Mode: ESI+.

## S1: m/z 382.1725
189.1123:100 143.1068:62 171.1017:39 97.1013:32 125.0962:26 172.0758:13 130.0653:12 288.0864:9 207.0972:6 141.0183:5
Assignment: Likely formula C15H24O10 ([M+NH4]+, ion C15H28NO10+). A better scan would help confirm this. tR 2.3 min.
Peak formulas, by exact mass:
- m/z 97.1013 C7H13+
- m/z 125.0962 C8H13O+
- m/z 141.0183 C6H5O4+
- m/z 143.1068 C8H15O2+
- m/z 171.1017 C9H15O3+
- m/z 172.0758 C11H10NO+
- m/z 189.1123 C9H17O4+

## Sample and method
Species: Homo sapiens
MS platform: Q Exactive
Run details: clinical group: healthy; method: C18 positive ESI, Q Exactive; material: urine; extract: methanol
Title: Amerindians UrbanizationGradient
Keywords: feces, urine, skin, urban
MassIVE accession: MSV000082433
